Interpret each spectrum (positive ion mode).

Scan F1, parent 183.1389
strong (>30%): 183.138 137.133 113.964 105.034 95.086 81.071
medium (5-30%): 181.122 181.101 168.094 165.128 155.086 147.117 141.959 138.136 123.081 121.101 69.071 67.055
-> C11H19O2+; most likely C11H18O2 as [M+H]+. No structure assigned. (p = 0.85). Observed at 564 s.
Peak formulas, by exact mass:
183.138: C11H19O2+ precursor
165.128: C11H17O+ (loss of H2O)
147.117: C11H15+ (loss of 2 H2O)
137.133: C10H17+ (loss of CH2O2)
123.081: C8H11O+ (loss of C3H8O)
121.101: C9H13+ (loss of C2H6O2)
95.086: C7H11+ (loss of C4H8O2)
81.071: C6H9+
69.071: C5H9+
67.055: C5H7+

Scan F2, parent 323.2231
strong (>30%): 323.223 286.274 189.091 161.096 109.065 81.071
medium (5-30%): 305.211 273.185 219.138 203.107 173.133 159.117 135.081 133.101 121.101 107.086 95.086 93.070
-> C19H31O4+; most likely C19H30O4 as [M+H]+. No structure assigned. (p = 0.90). Observed at 555 s.
Peak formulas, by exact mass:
323.223: C19H31O4+ precursor
305.211: C19H29O3+ (loss of H2O)
273.185: C18H25O2+ (loss of CH6O2)
219.138: C14H19O2+
173.133: C13H17+
161.096: C11H13O+
159.117: C12H15+
135.081: C9H11O+
133.101: C10H13+
121.101: C9H13+
109.065: C7H9O+
107.086: C8H11+
95.086: C7H11+
93.070: C7H9+
81.071: C6H9+

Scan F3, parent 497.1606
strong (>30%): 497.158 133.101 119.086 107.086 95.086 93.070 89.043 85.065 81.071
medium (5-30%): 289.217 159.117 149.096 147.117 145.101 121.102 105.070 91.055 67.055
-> Fragments with one fitting formula: 159.117 C12H15+, 147.117 C11H15+, 145.101 C11H13+, 133.101 C10H13+, 121.102 C9H13+, 119.086 C9H11+, 107.086 C8H11+, 105.070 C8H9+, 95.086 C7H11+, 93.070 C7H9+, 91.055 C7H7+, 85.065 C5H9O+, 81.071 C6H9+, 67.055 C5H7+. Possible markers: 91.055 (benzyl or tropylium). Formula candidates: C22H29N2O9S+ (score 0.10, explains 100%). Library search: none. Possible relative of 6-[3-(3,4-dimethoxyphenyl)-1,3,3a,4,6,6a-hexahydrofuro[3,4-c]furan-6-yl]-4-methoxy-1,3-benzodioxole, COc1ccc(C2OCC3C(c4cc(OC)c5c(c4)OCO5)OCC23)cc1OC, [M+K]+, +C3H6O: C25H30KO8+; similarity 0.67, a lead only. Observed at 556 s.

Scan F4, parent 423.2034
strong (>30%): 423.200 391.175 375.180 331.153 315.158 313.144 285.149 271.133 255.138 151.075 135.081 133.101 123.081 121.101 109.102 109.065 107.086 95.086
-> Best ion formula, uncertain: C22H31O8+. (p = 0.57). Observed at 556 s.
Peak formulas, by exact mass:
423.200: C22H31O8+ precursor
391.175: C21H27O7+ (loss of CH4O)
375.180: C21H27O6+ (loss of CH4O2)
331.153: C19H23O5+ (loss of C3H8O3)
315.158: C19H23O4+
313.144: C19H21O4+
285.149: C18H21O3+
271.133: C17H19O3+
255.138: C17H19O2+
151.075: C9H11O2+
135.081: C9H11O+
133.101: C10H13+
123.081: C8H11O+
121.101: C9H13+
109.102: C8H13+
109.065: C7H9O+
107.086: C8H11+
95.086: C7H11+

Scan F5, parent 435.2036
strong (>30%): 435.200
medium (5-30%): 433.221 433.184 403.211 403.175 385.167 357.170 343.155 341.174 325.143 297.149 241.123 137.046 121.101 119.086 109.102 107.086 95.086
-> Best ion formula, uncertain: C23H31O8+. (p = 0.55). Observed at 555 s.
Peak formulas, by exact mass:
435.200: C23H31O8+ precursor
403.175: C22H27O7+ (loss of CH4O)
385.167: C22H25O6+ (loss of CH6O2)
357.170: C21H25O5+ (loss of C2H6O3)
343.155: C20H23O5+ (loss of C3H8O3)
341.174: C21H25O4+ (loss of C2H6O4)
325.143: C20H21O4+
297.149: C19H21O3+
241.123: C16H17O2+
121.101: C9H13+
119.086: C9H11+
109.102: C8H13+
107.086: C8H11+
95.086: C7H11+

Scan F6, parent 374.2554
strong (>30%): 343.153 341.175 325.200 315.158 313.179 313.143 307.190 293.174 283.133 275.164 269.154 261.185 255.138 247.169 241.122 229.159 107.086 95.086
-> Best ion formula, uncertain: C19H36NO6+. (p = 0.79). Observed at 563 s.
Peak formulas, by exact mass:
325.200: C18H29O5+ (loss of CH7NO)
307.190: C18H27O4+ (loss of CH9NO2)
293.174: C17H25O4+ (loss of C2H11NO2)
275.164: C17H23O3+ (loss of C2H13NO3)
261.185: C17H25O2+
247.169: C16H23O2+
229.159: C16H21O+
107.086: C8H11+
95.086: C7H11+

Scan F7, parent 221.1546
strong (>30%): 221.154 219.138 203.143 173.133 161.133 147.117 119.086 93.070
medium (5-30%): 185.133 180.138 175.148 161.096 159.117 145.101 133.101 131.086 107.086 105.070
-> Composition C14H21O2+; not identified further. (p = 1.00). Observed at 562 s.
Peak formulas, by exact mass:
221.154: C14H21O2+ precursor
203.143: C14H19O+ (loss of H2O)
185.133: C14H17+ (loss of 2 H2O)
175.148: C13H19+ (loss of CH2O2)
173.133: C13H17+ (loss of CH4O2)
161.133: C12H17+ (loss of C2H4O2)
161.096: C11H13O+ (loss of C3H8O)
159.117: C12H15+ (loss of C2H6O2)
147.117: C11H15+ (loss of C3H6O2)
145.101: C11H13+ (loss of C3H8O2)
133.101: C10H13+ (loss of C4H8O2)
131.086: C10H11+ (loss of C4H10O2)
119.086: C9H11+
107.086: C8H11+
105.070: C8H9+
93.070: C7H9+

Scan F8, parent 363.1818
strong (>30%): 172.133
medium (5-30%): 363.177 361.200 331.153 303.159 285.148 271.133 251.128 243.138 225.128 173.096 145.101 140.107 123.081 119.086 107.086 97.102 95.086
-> C20H27O6+; most likely C20H26O6 as [M+H]+. No structure assigned. Observed at 556 s.

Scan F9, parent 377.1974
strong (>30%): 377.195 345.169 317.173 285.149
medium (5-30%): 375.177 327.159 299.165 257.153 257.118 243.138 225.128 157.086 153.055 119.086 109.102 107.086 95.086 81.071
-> C21H29O6+; most likely C21H28O6 as [M+H]+. No structure assigned. (p = 0.82). Observed at 562 s.
Peak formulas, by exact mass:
377.195: C21H29O6+ precursor
345.169: C20H25O5+ (loss of CH4O)
327.159: C20H23O4+ (loss of CH6O2)
299.165: C19H23O3+ (loss of C2H6O3)
285.149: C18H21O3+ (loss of C3H8O3)
257.153: C17H21O2+
257.118: C16H17O3+
243.138: C16H19O2+
225.128: C16H17O+
157.086: C8H13O3+
153.055: C8H9O3+
119.086: C9H11+
109.102: C8H13+
107.086: C8H11+
95.086: C7H11+
81.071: C6H9+

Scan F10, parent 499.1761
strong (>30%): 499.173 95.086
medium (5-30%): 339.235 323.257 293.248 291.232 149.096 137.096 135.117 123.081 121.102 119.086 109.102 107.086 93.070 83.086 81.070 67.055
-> Fragments with one fitting formula: 135.117 C10H15+, 123.081 C8H11O+, 121.102 C9H13+, 119.086 C9H11+, 109.102 C8H13+, 107.086 C8H11+, 95.086 C7H11+, 93.070 C7H9+, 83.086 C6H11+, 81.070 C6H9+, 67.055 C5H7+. No formula scored well. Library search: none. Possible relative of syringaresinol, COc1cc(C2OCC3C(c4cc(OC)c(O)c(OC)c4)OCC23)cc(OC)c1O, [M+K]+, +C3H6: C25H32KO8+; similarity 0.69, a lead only. Observed at 562 s.

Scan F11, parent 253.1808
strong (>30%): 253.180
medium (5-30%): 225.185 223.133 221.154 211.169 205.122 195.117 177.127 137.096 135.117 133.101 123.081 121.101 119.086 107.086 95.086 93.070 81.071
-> C15H25O3+; most likely C15H24O3 as [M+H]+. No structure assigned. (p = 0.83). Observed at 558 s.
Peak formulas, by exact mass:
253.180: C15H25O3+ precursor
225.185: C14H25O2+ (loss of CO)
223.133: C13H19O3+ (loss of C2H6)
221.154: C14H21O2+ (loss of CH4O)
211.169: C13H23O2+ (loss of C2H2O)
205.122: C13H17O2+ (loss of C2H8O)
177.127: C12H17O+ (loss of C3H8O2)
137.096: C9H13O+
135.117: C10H15+
133.101: C10H13+
123.081: C8H11O+
121.101: C9H13+
119.086: C9H11+
107.086: C8H11+
95.086: C7H11+
93.070: C7H9+
81.071: C6H9+

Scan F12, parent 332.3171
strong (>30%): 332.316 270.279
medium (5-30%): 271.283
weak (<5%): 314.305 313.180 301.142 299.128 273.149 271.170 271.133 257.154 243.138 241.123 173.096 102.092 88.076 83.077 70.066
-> Best ion formula, uncertain: C19H42NO3+. A better scan would help confirm this. (p = 0.89). Observed at 559 s.
Peak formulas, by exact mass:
332.316: C19H42NO3+ precursor
314.305: C19H40NO2+ (loss of H2O)
270.279: C17H36NO+ (loss of C2H6O2)
102.092: C5H12NO+
88.076: C4H10NO+
70.066: C4H8N+

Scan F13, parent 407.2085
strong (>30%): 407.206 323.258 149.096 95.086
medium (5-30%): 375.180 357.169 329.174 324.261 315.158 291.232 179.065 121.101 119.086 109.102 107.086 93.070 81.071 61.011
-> Best ion formula, uncertain: C22H31O7+. (p = 0.79). Observed at 555 s.
Peak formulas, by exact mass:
407.206: C22H31O7+ precursor
375.180: C21H27O6+ (loss of CH4O)
357.169: C21H25O5+ (loss of CH6O2)
329.174: C20H25O4+ (loss of C2H6O3)
315.158: C19H23O4+ (loss of C3H8O3)
291.232: C19H31O2+
149.096: C10H13O+
121.101: C9H13+
119.086: C9H11+
109.102: C8H13+
107.086: C8H11+
95.086: C7H11+
93.070: C7H9+
81.071: C6H9+

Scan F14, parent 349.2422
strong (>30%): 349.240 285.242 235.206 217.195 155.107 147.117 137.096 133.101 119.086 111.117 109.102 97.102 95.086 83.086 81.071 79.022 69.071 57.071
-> Formula candidates: C18H37O4S+ (score 0.84, explains 96%). If right, neutral C18H36O4S, [M+H]+. Assuming C18H37O4S+: fragments: 285.242 C17H33O3+, 235.206 C16H27O+, 217.195 C16H25+, 155.107 C9H15O2+, 147.117 C11H15+, 137.096 C9H13O+, 133.101 C10H13+, 119.086 C9H11+, 111.117 C8H15+, 109.102 C8H13+, 97.102 C7H13+, 95.086 C7H11+, 83.086 C6H11+, 81.071 C6H9+, 79.022 C2H7OS+, 69.071 C5H9+, 57.071 C4H9+. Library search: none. Observed at 555 s.

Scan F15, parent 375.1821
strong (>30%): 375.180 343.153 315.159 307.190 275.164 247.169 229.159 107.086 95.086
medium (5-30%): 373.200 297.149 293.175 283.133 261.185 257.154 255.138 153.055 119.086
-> Best ion formula, uncertain: C21H27O6+. (p = 0.83). Observed at 563 s.
Peak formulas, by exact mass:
375.180: C21H27O6+ precursor
343.153: C20H23O5+ (loss of CH4O)
315.159: C19H23O4+ (loss of C2H4O2)
297.149: C19H21O3+ (loss of C2H6O3)
293.175: C17H25O4+ (loss of C4H2O2)
283.133: C18H19O3+ (loss of C3H8O3)
275.164: C17H23O3+
261.185: C17H25O2+
257.154: C17H21O2+
255.138: C17H19O2+
247.169: C16H23O2+
229.159: C16H21O+
153.055: C8H9O3+
119.086: C9H11+
107.086: C8H11+
95.086: C7H11+

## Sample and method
Listed for the study as a whole: Synechococcus, environmental samples
Mass spectrometer: Q Exactive HF-X
Preparation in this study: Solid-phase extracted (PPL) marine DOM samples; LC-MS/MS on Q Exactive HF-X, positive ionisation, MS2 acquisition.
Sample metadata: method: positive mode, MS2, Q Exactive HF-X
Dataset: DOM Interlab-LCMS 2021 - lab 18
